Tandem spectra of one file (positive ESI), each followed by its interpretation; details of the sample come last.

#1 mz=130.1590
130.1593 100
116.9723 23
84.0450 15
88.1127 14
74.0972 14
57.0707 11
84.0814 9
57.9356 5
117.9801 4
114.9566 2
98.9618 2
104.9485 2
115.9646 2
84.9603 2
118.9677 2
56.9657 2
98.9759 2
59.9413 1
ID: Tentative composition C8H20N+.

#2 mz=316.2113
316.2120 100 C16H30NO5+ precursor
102.0919 81 C5H12NO+
216.1232 53 C10H18NO4+
123.1171 21 C9H15+
176.0919 13 C7H14NO4+
159.0653 12 C7H11O4+
81.0706 6 C6H9+
115.0393 5 C5H7O3+
84.0814 5 C5H10N+
62.0608 5 C2H8NO+
85.0654 4 C5H9O+
ID: Tentatively COC(=O)CCC(=O)OCCN1C(C)(C)CC(O)CC1(C)C (C16H29NO5, [M+H]+). Likely class: Fatty Acyls. (p = 0.62).
Structure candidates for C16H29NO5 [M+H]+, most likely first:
  COC(=O)CCC(=O)OCCN1C(C)(C)CC(O)CC1(C)C, p=62%
  C=C(CC(=O)OC)OOCCN1C(C)(C)CC(O)CC1(C)C, p=7%
  COC(=O)CCC(=O)OCCN1C(C)(C)CCC(O)C1(C)C, p=5%
  other, p=26%

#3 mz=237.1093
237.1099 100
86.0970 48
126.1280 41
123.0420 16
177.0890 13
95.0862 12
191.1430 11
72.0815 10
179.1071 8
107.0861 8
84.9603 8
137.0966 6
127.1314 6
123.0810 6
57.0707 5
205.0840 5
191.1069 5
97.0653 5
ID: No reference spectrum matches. No confident formula. Neutral losses: CH4O to 205.0840, C2H4O2 to 177.0890. Fragments with one fitting formula: 137.0966 C9H13O+, 123.0810 C8H11O+, 107.0861 C8H11+, 97.0653 C6H9O+, 95.0862 C7H11+, 72.0815 C4H10N+.

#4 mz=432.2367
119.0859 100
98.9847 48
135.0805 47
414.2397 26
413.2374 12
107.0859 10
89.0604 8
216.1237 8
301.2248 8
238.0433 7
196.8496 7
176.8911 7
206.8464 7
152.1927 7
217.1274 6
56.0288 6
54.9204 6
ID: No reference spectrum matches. No confident formula. Fragments with one fitting formula: 135.0805 C9H11O+, 119.0859 C9H11+, 107.0859 C8H11+, 89.0604 C4H9O2+.

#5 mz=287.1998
287.2007 100 C19H27O2+ precursor
97.0653 88 C6H9O+
109.0652 44 C7H9O+
123.0808 5 C8H11O+
269.1905 5 C19H25O+ (loss of H2O)
83.0497 4 C5H7O+
98.9848 4
ID: Tentatively 4-Androstene-3,17-dione, CC12CCC3C(CCC4=CC(=O)CCC43C)C1CCC2=O (C19H26O2, [M+H]+). Likely class: Steroids and steroid derivatives. (p = 0.61).
Structure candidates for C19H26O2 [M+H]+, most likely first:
  4-Androstene-3,17-dione, CC12CCC3C(CCC4=CC(=O)CCC43C)C1CCC2=O, p=61%
  CC1C(=O)CCC2C1CC1C2CCC2=CC(=O)CCC21C, p=4%
  other, p=35%

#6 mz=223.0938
223.0943 100 C10H16NaO4+ precursor
107.0860 12 C8H11+
165.0893 11 C8H14NaO2+ (loss of C2H2O2)
84.9603 11
83.0863 8 C6H11+
163.1120 7
217.0627 7
81.0706 7 C6H9+
143.0942 7
193.8725 7
95.0861 7 C7H11+
123.1172 7
130.9652 7
163.0733 6 C8H12NaO2+ (loss of C2H4O2)
140.0935 6
177.1275 6
87.0441 6 C4H7O2+
205.1218 6
ID: Tentative composition C10H16NaO4+. This spectrum alone may not be enough to confirm it. (p = 0.67).

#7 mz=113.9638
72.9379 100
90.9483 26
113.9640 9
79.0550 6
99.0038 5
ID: Reads as iron adduct ion (FeC2H4NO+). (p = 0.97).

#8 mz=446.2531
119.0859 100 C9H11+
135.0807 27 C9H11O+
ID: Ion C25H36NO6+, likely [M+NH4]+ of C25H32O6; structure open. (p = 0.89).
Structure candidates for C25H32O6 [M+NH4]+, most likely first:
  Cc1ccc(C2OC(C(O)CO)C3OC(c4ccc(C)c(C)c4)OC(C)C3O2)cc1C, p=13%
  Cc1ccc(C2OC3COC(c4ccc(C(C)C)cc4)OC3C(C(O)CO)O2)cc1C, p=9%
  Cc1ccc(C2OCC3OC(c4ccc(C(C)C)cc4)OC(C(O)CO)C3O2)cc1C, p=5%
  other, p=73%

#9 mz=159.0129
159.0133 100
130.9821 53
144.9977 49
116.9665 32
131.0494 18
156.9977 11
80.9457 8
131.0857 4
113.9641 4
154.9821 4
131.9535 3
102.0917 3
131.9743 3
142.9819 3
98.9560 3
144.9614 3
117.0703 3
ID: Likely inorganic or metal-containing ion. (p = 0.80).

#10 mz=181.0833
123.0419 100 C5H8NaO2+ (loss of C3H6O)
181.0836 64 C8H14NaO3+ precursor
84.9603 39
159.0134 30
121.1016 19
123.0807 16 C8H11O+ (loss of H3NaO2)
163.0394 11
158.0173 9
134.9968 9
149.0239 9
107.0863 8 C8H11+ (loss of H3NaO3)
135.1175 7
93.0706 7 C7H9+ (loss of CH5NaO3)
102.9709 6
135.0809 6
163.1484 6
83.0863 6 C6H11+ (loss of C2H3NaO3)
139.0755 5 C8H11O2+ (loss of H3NaO)
ID: Tentative composition C8H14NaO3+. (p = 0.87).
Structure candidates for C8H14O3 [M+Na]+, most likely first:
  1-hydroxypropyl 2-methylbut-2-enoate, CC=C(C)C(=O)OC(O)CC, p=27%
  4-hydroxy-4-methylheptane-2,6-dione, CC(=O)CC(C)(O)CC(C)=O, p=9%
  1-hydroxypropyl 3-methylbut-2-enoate, CCC(O)OC(=O)C=C(C)C, p=7%
  6-hydroxy-6-methylheptane-2,4-dione, CC(=O)CC(=O)CC(C)(C)O, p=6%
  other, p=51%

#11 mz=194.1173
194.1178 100 C11H16NO2+ precursor
135.0443 43 C8H7O2+ (loss of C3H9N)
84.9604 25
58.0660 14 C3H8N+
102.9708 3
163.0390 3
107.0495 3 C7H7O+ (loss of C4H9NO)
56.9656 2
167.0704 2
ID: Tentatively (4-carboxyphenyl)methyl-trimethylazanium, C[N+](C)(C)Cc1ccc(C(=O)O)cc1 (C11H16NO2, [M]+). (p = 0.52).
Structure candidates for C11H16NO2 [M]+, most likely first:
  (4-carboxyphenyl)methyl-trimethylazanium, C[N+](C)(C)Cc1ccc(C(=O)O)cc1, p=52%
  (3-carboxyphenyl)methyl-trimethylazanium, C[N+](C)(C)Cc1cccc(C(=O)O)c1, p=5%
  other, p=43%

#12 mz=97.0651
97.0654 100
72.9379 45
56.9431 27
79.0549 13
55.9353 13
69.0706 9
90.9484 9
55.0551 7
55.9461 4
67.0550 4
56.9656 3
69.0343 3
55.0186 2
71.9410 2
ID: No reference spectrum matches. No confident formula. Neutral losses: H2O to 79.0549, CO to 69.0706, C2H2O to 55.0551. Fragments with one fitting formula: 79.0549 C6H7+.

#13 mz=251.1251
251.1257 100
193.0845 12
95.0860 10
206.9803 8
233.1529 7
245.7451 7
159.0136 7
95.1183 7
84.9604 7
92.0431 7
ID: Tentative composition C12H20NaO4+.

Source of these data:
MS platform: Q Exactive
Preparation in this study: Chemical standards in plate wells, analysed by LC-MS/MS on a Q Exactive.
Method: Q Exactive, re-run after instrument repair
Material: chemical standards (plate 2)
Run type: standard
Dataset: MSMS-Chooser - GNPS00002 CORRECT
Repository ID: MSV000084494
